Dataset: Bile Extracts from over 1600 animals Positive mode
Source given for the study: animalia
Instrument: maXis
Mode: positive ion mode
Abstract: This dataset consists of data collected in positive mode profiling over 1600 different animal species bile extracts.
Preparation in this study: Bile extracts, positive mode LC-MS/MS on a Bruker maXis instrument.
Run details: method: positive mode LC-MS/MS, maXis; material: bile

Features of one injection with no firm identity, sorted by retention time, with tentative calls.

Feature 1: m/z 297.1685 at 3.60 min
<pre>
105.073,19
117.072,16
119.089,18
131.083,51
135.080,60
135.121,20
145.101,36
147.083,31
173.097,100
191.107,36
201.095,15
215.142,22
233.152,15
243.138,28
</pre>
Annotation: C16H25O5+; most likely C16H24O5 as [M+H]+. No structure assigned. Much of the strong signal is not assigned to this ion.

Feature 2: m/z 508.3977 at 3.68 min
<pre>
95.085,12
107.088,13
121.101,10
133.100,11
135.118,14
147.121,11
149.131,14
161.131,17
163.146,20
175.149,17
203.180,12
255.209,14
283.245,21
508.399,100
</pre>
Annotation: Best ion formula, uncertain: C30H54NO5+.
Annotated peaks: m/z 95.085 C7H11+ | m/z 121.101 C9H13+ | m/z 133.100 C10H13+ | m/z 149.131 C11H17+ | m/z 161.131 C12H17+ | m/z 175.149 C13H19+ | m/z 203.180 C15H23+ | m/z 255.209 C19H27+ | m/z 508.399 precursor

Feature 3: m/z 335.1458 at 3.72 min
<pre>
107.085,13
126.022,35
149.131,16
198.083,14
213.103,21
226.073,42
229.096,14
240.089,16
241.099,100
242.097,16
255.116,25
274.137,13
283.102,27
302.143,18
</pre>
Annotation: Unknown.

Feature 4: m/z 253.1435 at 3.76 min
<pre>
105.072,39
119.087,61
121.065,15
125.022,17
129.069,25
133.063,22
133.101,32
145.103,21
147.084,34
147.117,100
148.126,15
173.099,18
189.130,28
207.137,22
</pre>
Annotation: C14H21O4+; most likely C14H20O4 as [M+H]+. No structure assigned. Much of the strong signal is not assigned to this ion.

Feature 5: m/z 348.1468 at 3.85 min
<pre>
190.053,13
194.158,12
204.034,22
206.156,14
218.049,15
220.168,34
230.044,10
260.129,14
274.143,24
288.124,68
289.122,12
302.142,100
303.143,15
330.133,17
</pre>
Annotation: Losses from the precursor: CH2O2 to 302.142, C2H4O2 to 288.124.

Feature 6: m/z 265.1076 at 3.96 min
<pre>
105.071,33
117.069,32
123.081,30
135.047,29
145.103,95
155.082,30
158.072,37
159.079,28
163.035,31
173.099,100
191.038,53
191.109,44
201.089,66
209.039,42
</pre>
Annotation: Losses from the precursor: C2H2O3 to 191.109.

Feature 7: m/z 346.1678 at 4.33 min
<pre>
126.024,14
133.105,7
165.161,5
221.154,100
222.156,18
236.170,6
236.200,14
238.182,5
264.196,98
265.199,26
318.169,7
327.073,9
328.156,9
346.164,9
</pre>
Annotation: Best ion formula, uncertain: C16H28NO5S+.
Annotated peaks: m/z 133.105 C7H17S+ | m/z 221.154 C14H21O2+ | m/z 236.200 C15H26NO+ | m/z 264.196 C16H26NO2+ loss of H2O3S | m/z 328.156 C16H26NO4S+ loss of H2O | m/z 346.164 precursor

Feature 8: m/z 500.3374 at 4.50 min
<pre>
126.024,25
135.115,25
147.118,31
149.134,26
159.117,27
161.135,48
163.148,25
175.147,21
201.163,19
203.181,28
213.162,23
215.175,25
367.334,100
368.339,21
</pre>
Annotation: Low-mass fragments fit 159.117 C12H15+.
